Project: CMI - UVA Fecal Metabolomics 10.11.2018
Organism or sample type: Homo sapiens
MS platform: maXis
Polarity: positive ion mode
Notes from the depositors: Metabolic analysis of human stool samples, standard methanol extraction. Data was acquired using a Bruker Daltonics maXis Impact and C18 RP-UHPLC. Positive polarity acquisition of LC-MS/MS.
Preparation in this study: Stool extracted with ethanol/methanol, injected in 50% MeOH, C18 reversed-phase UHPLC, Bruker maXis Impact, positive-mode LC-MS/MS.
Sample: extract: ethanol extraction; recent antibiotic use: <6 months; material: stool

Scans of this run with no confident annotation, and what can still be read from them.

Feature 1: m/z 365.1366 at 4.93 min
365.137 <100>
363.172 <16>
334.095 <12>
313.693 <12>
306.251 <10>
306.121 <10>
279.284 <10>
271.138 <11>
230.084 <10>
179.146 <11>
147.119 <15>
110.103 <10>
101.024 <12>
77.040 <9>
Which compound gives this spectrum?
Best ion formula, uncertain: C20H22NaO5+. This scan alone may not settle the call.

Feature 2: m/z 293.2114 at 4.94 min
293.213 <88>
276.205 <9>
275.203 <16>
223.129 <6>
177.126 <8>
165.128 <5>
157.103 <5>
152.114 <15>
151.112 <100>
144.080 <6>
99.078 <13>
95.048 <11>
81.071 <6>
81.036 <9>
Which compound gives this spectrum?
The ion is C18H29O3+. This scan alone may not settle the call. (p = 0.94).
Annotated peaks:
95.048: C6H7O+
151.112: C10H15O+
165.128: C11H17O+
177.126: C12H17O+
293.213: C18H29O3+ (precursor)

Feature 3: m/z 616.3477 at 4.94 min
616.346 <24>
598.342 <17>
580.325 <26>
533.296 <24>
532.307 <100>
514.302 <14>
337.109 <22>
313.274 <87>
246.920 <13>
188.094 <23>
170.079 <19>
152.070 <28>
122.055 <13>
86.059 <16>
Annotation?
Best ion formula, uncertain: C27H55NO12P+.

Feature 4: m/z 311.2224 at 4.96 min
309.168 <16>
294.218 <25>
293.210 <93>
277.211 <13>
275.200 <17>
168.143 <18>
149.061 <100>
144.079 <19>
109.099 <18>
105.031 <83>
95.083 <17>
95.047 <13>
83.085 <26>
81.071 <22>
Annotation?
The ion is C18H31O4+.

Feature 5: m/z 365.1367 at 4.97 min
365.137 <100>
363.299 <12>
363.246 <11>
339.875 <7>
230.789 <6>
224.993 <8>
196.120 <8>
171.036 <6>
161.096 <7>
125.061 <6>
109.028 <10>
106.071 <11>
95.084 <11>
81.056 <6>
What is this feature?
Best ion formula, uncertain: C20H22NaO5+. This scan alone may not settle the call.

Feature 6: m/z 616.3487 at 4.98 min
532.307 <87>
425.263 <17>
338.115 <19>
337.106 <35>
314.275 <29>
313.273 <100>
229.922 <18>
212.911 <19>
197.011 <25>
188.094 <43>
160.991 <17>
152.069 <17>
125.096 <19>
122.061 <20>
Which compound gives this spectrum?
The ion is C27H55NO12P+. This scan alone may not settle the call.

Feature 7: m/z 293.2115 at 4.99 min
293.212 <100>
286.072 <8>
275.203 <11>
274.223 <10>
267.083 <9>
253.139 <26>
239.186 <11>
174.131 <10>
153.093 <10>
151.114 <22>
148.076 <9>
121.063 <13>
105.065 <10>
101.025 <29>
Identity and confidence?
Best ion formula, uncertain: C18H29O3+.

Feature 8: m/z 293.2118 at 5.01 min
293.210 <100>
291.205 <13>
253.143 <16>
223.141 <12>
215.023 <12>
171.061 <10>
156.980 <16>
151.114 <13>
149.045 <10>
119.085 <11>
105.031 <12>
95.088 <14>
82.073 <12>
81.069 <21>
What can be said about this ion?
Best ion formula, uncertain: C18H29O3+.

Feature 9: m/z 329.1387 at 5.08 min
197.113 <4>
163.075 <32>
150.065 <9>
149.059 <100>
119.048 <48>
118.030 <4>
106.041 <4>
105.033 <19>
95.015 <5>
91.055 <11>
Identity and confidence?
[M+H]+ of C19H20O5; best candidate, uncertain: 2-(2-benzoyloxyethoxy)ethyl 4-methylbenzoate, Cc1ccc(C(=O)OCCOCCOC(=O)c2ccccc2)cc1. Class: Benzene and substituted derivatives. (p = 0.57).
Annotated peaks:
91.055: C7H7+
105.033: C7H5O+
119.048: C8H7O+
149.059: C9H9O2+
163.075: C10H11O2+
Ranked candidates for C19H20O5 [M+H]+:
2-(2-benzoyloxyethoxy)ethyl 4-methylbenzoate, Cc1ccc(C(=O)OCCOCCOC(=O)c2ccccc2)cc1 (57%)
something else (43%)

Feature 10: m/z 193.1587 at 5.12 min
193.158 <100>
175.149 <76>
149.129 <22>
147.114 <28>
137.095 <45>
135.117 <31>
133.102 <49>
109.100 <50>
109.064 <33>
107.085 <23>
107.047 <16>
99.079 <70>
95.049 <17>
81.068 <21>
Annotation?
C13H21O+; most likely C13H20O as [M+H]+. No structure assigned. (p = 0.85).
Annotated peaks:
81.068: C6H9+
95.049: C6H7O+ (C7H14 lost)
107.085: C8H11+ (C5H10O lost)
109.064: C7H9O+ (C6H12 lost)
109.100: C8H13+ (C5H8O lost)
133.102: C10H13+ (C3H8O lost)
135.117: C10H15+ (C3H6O lost)
137.095: C9H13O+ (C4H8 lost)
175.149: C13H19+ (H2O lost)
193.158: C13H21O+ (precursor)
Ranked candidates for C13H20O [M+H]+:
Ionone, CC(=O)C=CC1C(C)=CCCC1(C)C (17%)
Edulan II, CC1CC=C2C(C)(C)CC=CC2(C)O1 (4%)
1-(2,4-dimethyl-1-prop-1-en-2-ylcyclohex-3-en-1-yl)ethanone, C=C(C)C1(C(C)=O)CCC(C)=CC1C (4%)
something else (75%)

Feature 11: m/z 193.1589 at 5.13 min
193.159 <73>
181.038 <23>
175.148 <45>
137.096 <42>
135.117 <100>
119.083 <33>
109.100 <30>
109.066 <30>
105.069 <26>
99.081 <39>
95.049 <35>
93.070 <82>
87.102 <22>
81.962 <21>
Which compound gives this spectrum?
C13H21O+; most likely C13H20O as [M+H]+. No structure assigned. (p = 0.79).
Annotated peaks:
93.070: C7H9+
95.049: C6H7O+ (C7H14 lost)
99.081: C6H11O+ (C7H10 lost)
105.069: C8H9+ (C5H12O lost)
109.100: C8H13+ (C5H8O lost)
135.117: C10H15+ (C3H6O lost)
137.096: C9H13O+ (C4H8 lost)
175.148: C13H19+ (H2O lost)
193.159: C13H21O+ (precursor)
Ranked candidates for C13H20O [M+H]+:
beta-ionone, CC(=O)C=CC1=C(C)CCCC1(C)C (25%)
Ionone, CC(=O)C=CC1C(C)=CCCC1(C)C (13%)
4-[(5R)-5,6,6-trimethylcyclohexen-1-yl]but-3-en-2-one, CC(=O)C=CC1=CCCC(C)C1(C)C (9%)
gamma-ionone, C=C1CCCC(C)(C)C1C=CC(C)=O (8%)
something else (45%)

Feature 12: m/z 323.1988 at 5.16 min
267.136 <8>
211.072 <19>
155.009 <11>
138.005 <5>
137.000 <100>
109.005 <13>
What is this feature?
[M+H]+ of C15H31O5P, probably butyl 3-dibutoxyphosphorylpropanoate, CCCCOC(=O)CCP(=O)(OCCCC)OCCCC. Class: Organic phosphonic acids and derivatives. (p = 0.70).
Annotated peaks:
109.005: C2H6O3P+
137.000: C3H6O4P+
155.009: C3H8O5P+
211.072: C7H16O5P+
267.136: C11H24O5P+ (C4H8 lost)
Ranked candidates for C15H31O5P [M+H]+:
butyl 3-dibutoxyphosphorylpropanoate, CCCCOC(=O)CCP(=O)(OCCCC)OCCCC (70%)
something else (30%)

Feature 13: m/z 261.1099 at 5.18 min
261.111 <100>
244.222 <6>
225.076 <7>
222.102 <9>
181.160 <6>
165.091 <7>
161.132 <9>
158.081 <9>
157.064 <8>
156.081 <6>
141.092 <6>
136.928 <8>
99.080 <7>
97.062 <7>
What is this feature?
Best ion formula, uncertain: C13H18NaO4+. This scan alone may not settle the call.

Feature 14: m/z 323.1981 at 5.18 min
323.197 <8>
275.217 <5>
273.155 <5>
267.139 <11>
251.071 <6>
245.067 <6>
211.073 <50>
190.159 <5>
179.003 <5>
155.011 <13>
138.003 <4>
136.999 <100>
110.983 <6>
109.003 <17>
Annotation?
C15H32O5P+; most likely C15H31O5P as [M+H]+. No structure assigned. This scan alone may not settle the call. (p = 0.70).
Annotated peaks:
110.983: CH4O4P+
136.999: C3H6O4P+
211.073: C7H16O5P+
323.197: C15H32O5P+ (precursor)

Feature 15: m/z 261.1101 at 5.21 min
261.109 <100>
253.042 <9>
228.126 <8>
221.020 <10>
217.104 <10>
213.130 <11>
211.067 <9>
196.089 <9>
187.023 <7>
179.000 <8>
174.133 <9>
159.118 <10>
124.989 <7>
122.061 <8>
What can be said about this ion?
Best ion formula, uncertain: C13H18NaO4+. This scan alone may not settle the call.

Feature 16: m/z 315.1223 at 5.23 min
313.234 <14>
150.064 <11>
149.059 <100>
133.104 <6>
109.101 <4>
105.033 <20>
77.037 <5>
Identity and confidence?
[M+H]+ of C18H18O5, probably Diethylene glycol dibenzoate, O=C(OCCOCCOC(=O)c1ccccc1)c1ccccc1. (p = 0.83).
Annotated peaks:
105.033: C7H5O+ benzoyl
109.101: C8H13+
149.059: C9H9O2+ (piece *CCOC(=O)c1ccccc1)
Ranked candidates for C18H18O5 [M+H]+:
Diethylene glycol dibenzoate, O=C(OCCOCCOC(=O)c1ccccc1)c1ccccc1 (83%)
something else (17%)

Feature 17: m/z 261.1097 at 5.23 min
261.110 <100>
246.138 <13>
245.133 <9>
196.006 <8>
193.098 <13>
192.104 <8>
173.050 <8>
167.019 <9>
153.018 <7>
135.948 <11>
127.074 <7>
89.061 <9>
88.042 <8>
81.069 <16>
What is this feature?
Best ion formula, uncertain: C13H18NaO4+. This scan alone may not settle the call.

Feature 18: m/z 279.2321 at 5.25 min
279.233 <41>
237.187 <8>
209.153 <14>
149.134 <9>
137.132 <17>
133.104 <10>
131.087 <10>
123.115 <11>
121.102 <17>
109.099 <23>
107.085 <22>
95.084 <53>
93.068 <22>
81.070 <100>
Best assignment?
Probably FA 18:3, C18H30O2, as [M+H]+. (p = 0.76).
Annotated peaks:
81.070: C6H9+
95.084: C7H11+
107.085: C8H11+
121.102: C9H13+
137.132: C10H17+
209.153: C13H21O2+ (C5H10 lost)
279.233: C18H31O2+ (precursor)

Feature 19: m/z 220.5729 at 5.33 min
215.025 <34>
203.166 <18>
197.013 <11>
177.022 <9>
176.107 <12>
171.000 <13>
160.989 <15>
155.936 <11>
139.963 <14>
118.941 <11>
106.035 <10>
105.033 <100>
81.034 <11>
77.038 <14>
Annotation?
Unknown.

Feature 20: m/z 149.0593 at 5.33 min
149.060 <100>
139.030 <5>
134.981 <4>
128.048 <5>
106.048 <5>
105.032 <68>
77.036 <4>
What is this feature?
The ion is C9H9O2+. This scan alone may not settle the call. (p = 0.97).
Annotated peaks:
105.032: C7H5O+ (C2H4O lost)
149.060: C9H9O2+ (precursor)
Ranked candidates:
2-Hydroxyethyl benzoate, O=C(OCCO)c1ccccc1 as [M+H-H2O]+ (22%)
Vinyl benzoate, C=COC(=O)c1ccccc1 as [M+H]+ (15%)
something else (63%)

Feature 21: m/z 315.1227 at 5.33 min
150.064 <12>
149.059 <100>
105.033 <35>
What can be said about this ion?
[M+H]+ of C18H18O5, probably Diethylene glycol dibenzoate, O=C(OCCOCCOC(=O)c1ccccc1)c1ccccc1. This scan alone may not settle the call. (p = 0.87).
Annotated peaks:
105.033: C7H5O+ benzoyl
149.059: C9H9O2+ (piece *CCOC(=O)c1ccccc1)
Ranked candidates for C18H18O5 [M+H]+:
Diethylene glycol dibenzoate, O=C(OCCOCCOC(=O)c1ccccc1)c1ccccc1 (87%)
something else (13%)

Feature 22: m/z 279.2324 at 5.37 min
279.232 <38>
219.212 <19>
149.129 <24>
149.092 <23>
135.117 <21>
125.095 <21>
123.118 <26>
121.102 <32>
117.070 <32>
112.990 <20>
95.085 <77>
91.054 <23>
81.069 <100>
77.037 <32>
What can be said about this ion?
Tentatively the lipid FA 18:3 (C18H30O2, [M+H]+).

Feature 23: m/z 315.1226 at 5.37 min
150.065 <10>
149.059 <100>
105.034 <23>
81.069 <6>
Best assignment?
[M+H]+ of C18H18O5; best candidate, uncertain: Diethylene glycol dibenzoate, O=C(OCCOCCOC(=O)c1ccccc1)c1ccccc1. Class: Benzene and substituted derivatives. This scan alone may not settle the call. (p = 0.68).
Annotated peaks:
81.069: C6H9+
105.034: C7H5O+
149.059: C9H9O2+
Ranked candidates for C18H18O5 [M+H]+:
Diethylene glycol dibenzoate, O=C(OCCOCCOC(=O)c1ccccc1)c1ccccc1 (68%)
something else (32%)

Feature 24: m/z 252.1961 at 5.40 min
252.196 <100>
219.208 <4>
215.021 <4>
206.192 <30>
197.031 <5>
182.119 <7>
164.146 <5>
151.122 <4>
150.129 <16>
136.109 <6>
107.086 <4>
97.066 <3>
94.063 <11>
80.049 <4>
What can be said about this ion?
The ion is C15H26NO2+.

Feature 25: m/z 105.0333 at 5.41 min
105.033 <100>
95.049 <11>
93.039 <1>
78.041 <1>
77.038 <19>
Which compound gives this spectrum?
The ion is C7H5O+. This scan alone may not settle the call. (p = 0.93).
Annotated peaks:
77.038: C6H5+ (CO lost)
105.033: C7H5O+ (precursor)
Ranked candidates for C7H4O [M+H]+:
bicyclo[3.1.0]hexa-1,3,5-triene-2-carbaldehyde, O=Cc1ccc2cc1-2 (11%)
bicyclo[2.2.1]hepta-1(6),3,5-trien-2-one, O=C1C=C2C=C=C1C2 (6%)
hept-1-en-3,5-diyn-1-one, CC#CC#CC=C=O (5%)
something else (78%)

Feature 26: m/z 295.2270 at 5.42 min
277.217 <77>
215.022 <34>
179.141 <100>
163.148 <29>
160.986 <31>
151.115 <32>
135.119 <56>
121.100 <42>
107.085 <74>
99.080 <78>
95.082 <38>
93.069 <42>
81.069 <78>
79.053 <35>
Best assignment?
C18H31O3+; most likely C18H30O3 as [M+H]+. No structure assigned. Much of the strong signal is not assigned to this ion.

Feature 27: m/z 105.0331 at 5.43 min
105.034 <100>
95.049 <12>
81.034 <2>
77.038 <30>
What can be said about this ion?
The ion is C7H5O+. This scan alone may not settle the call. (p = 0.90).
Annotated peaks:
77.038: C6H5+ (CO lost)
105.034: C7H5O+ (precursor)
Ranked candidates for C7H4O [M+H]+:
bicyclo[3.1.0]hexa-1,3,5-triene-2-carbaldehyde, O=Cc1ccc2cc1-2 (11%)
bicyclo[2.2.1]hepta-1(6),3,5-trien-2-one, O=C1C=C2C=C=C1C2 (6%)
hept-1-en-3,5-diyn-1-one, CC#CC#CC=C=O (5%)
something else (78%)

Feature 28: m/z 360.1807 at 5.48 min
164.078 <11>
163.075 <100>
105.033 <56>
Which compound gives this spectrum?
Likely Di(propylene glycol) dibenzoate, CC(COCC(C)OC(=O)c1ccccc1)OC(=O)c1ccccc1 or a close isomer (C20H22O5, [M+NH4]+). Class: Benzene and substituted derivatives. (p = 0.83).
Annotated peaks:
105.033: C7H5O+
163.075: C10H11O2+
Ranked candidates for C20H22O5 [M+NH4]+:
Di(propylene glycol) dibenzoate, CC(COCC(C)OC(=O)c1ccccc1)OC(=O)c1ccccc1 (31%)
2-(2-benzoyloxypropoxy)propyl benzoate, CC(COC(=O)c1ccccc1)OCC(C)OC(=O)c1ccccc1 (14%)
2-(1-benzoyloxypropan-2-yloxy)propyl benzoate, CC(COC(=O)c1ccccc1)OC(C)COC(=O)c1ccccc1 (6%)
3-(3-benzoyloxypropoxy)propyl benzoate, O=C(OCCCOCCCOC(=O)c1ccccc1)c1ccccc1 (4%)
something else (45%)

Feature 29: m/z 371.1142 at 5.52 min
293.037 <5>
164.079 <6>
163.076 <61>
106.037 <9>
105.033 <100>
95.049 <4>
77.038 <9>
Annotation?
Small ions: 77.038 C6H5+.
